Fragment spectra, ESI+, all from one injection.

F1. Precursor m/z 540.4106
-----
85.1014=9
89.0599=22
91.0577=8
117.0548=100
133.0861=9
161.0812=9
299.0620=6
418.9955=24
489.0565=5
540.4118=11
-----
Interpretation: Tentatively CCCCCCCCCCCCOCCOCCOCCOCCOCCOCCOCC(=O)OC or a related isomer (C27H54O9, [M+NH4]+). Likely class: Carboxylic acids and derivatives. Confidence 0.51. tR 11.2 min.
Assigned peaks: 85.1014 = C6H13+; 89.0599 = C4H9O2+; 117.0548 = C5H9O3+; 161.0812 = C7H13O4+; 540.4118 = C27H58NO9+ (precursor)
Candidates for C27H54O9 [M+NH4]+, with the chance of each: CCCCCCCCCCCCOCCOCCOCCOCCOCCOCCOCC(=O)OC 37%; something else 63%

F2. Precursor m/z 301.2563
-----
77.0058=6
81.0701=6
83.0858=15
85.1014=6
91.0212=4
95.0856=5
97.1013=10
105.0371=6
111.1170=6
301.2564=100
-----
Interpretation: Likely formula C18H36OS ([M+H]+, ion C18H37OS+). Confidence 0.74. tR 11.2 min.
Assigned peaks: 77.0058 = C2H5OS+; 81.0701 = C6H9+; 83.0858 = C6H11+; 85.1014 = C6H13+; 91.0212 = C3H7OS+; 95.0856 = C7H11+; 97.1013 = C7H13+; 105.0371 = C4H9OS+; 111.1170 = C8H15+; 301.2564 = C18H37OS+ (precursor)

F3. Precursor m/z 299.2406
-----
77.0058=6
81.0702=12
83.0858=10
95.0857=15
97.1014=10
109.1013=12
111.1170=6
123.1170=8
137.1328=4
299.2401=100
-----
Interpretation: Likely formula C18H34OS ([M+H]+, ion C18H35OS+). This scan alone may not settle the call. Confidence 0.85. tR 11.2 min.
Assigned peaks: 77.0058 = C2H5OS+; 81.0702 = C6H9+; 83.0858 = C6H11+; 95.0857 = C7H11+; 97.1014 = C7H13+; 109.1013 = C8H13+; 111.1170 = C8H15+; 123.1170 = C9H15+; 137.1328 = C10H17+; 299.2401 = C18H35OS+ (precursor)

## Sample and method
Source given for the study: environmental samples
MS platform: Q Exactive
Study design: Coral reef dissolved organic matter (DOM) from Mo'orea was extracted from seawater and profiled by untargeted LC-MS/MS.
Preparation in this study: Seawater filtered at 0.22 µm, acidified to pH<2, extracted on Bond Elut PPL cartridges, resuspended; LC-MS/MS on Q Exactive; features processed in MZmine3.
Material: seawater DOM (PPL extract)
Setting: coral reef, Mo'orea
Method: Q Exactive LC-MS/MS, PPL extract
Data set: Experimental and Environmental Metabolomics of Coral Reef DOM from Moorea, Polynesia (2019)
